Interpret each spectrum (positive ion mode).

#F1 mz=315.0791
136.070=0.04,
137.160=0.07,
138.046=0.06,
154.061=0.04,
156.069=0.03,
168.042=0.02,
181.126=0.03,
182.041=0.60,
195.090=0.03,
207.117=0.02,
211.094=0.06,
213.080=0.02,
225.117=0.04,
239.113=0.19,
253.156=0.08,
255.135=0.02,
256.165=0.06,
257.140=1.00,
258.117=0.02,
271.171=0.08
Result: Ion formula probably C10H16N2NaO8+. A better scan would help confirm this. Much of the strong signal is not assigned to this ion. RT = 174 s

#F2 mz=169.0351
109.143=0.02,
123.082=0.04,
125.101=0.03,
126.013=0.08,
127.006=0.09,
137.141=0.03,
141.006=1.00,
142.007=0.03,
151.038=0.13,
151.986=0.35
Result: Ion formula probably C5H5N4O3+. A better scan would help confirm this. Much of the strong signal is not assigned to this ion. RT = 174 s

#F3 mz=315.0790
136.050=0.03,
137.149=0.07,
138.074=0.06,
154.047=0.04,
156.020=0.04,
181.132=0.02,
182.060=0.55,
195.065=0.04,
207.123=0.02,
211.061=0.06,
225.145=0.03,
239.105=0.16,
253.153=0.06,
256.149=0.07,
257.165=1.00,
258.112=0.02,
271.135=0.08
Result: Ion formula probably C10H16N2NaO8+. A better scan would help confirm this. Much of the strong signal is not assigned to this ion. RT = 175 s

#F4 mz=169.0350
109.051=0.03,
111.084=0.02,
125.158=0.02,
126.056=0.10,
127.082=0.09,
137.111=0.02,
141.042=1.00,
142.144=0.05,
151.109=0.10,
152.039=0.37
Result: Ion formula probably C5H5N4O3+. A better scan would help confirm this. RT = 175 s

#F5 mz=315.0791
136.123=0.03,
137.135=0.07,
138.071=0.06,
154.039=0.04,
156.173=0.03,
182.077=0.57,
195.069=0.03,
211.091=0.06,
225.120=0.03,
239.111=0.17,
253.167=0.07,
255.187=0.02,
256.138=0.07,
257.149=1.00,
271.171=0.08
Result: Ion formula probably C10H16N2NaO8+. A better scan would help confirm this. Much of the strong signal is not assigned to this ion. RT = 176 s

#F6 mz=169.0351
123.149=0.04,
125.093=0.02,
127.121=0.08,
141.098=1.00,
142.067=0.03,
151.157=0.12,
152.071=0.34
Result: Ion formula probably C5H5N4O3+. A better scan would help confirm this. Much of the strong signal is not assigned to this ion. RT = 176 s

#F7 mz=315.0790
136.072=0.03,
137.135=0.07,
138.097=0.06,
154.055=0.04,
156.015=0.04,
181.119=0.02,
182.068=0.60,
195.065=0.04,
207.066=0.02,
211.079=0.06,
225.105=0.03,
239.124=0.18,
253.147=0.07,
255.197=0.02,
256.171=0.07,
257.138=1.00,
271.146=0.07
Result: Ion formula probably C10H16N2NaO8+. A better scan would help confirm this. Much of the strong signal is not assigned to this ion. RT = 176 s

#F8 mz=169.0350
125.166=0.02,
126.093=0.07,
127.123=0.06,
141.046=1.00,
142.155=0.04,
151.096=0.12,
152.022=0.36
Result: Ion formula probably C5H5N4O3+. A better scan would help confirm this. Much of the strong signal is not assigned to this ion. RT = 177 s

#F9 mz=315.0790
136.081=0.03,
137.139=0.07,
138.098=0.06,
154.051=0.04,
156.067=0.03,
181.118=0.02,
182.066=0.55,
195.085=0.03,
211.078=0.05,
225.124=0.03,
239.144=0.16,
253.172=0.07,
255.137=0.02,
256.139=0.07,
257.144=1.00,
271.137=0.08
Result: Ion formula probably C10H16N2NaO8+. A better scan would help confirm this. Much of the strong signal is not assigned to this ion. RT = 177 s

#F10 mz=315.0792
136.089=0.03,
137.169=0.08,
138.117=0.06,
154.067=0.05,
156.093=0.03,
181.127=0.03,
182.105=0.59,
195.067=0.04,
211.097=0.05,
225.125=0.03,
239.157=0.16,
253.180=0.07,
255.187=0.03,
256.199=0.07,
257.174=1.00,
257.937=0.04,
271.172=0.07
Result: Ion formula probably C10H16N2NaO8+. A better scan would help confirm this. Much of the strong signal is not assigned to this ion. RT = 178 s

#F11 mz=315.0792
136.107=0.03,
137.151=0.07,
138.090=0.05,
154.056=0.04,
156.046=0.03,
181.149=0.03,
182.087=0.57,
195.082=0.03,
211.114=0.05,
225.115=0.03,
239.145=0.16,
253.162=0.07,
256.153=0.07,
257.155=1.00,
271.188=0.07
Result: Ion formula probably C10H16N2NaO8+. A better scan would help confirm this. Much of the strong signal is not assigned to this ion. RT = 179 s

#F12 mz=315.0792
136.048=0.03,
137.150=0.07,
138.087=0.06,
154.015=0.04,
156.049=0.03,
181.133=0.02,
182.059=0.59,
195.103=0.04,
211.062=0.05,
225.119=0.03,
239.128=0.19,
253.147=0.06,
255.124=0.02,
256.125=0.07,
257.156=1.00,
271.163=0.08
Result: Ion formula probably C10H16N2NaO8+. A better scan would help confirm this. Much of the strong signal is not assigned to this ion. RT = 180 s

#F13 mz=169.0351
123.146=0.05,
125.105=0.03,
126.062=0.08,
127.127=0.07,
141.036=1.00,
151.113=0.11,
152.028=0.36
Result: Ion formula probably C5H5N4O3+. A better scan would help confirm this. Much of the strong signal is not assigned to this ion. RT = 180 s

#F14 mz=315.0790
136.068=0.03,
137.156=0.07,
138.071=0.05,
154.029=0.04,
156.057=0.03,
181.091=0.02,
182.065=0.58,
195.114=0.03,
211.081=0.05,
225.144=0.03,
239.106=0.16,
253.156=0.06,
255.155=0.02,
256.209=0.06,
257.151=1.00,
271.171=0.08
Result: Ion formula probably C10H16N2NaO8+. A better scan would help confirm this. Much of the strong signal is not assigned to this ion. RT = 181 s

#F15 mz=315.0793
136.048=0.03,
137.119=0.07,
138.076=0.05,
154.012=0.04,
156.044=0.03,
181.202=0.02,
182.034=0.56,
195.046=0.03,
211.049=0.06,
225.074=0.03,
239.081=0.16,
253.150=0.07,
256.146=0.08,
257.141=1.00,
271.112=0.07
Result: Ion formula probably C10H16N2NaO8+. A better scan would help confirm this. Much of the strong signal is not assigned to this ion. RT = 182 s

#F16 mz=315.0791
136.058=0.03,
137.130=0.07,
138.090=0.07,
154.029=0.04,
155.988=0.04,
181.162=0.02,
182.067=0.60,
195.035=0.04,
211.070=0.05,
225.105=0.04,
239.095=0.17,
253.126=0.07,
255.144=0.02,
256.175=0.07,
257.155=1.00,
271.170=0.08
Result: Ion formula probably C10H16N2NaO8+. A better scan would help confirm this. Much of the strong signal is not assigned to this ion. RT = 183 s

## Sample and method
Source: Homo sapiens
Mass spectrometer: LTQ Orbitrap Velos (Thermo Scientific)
Material: maternal plasma
Data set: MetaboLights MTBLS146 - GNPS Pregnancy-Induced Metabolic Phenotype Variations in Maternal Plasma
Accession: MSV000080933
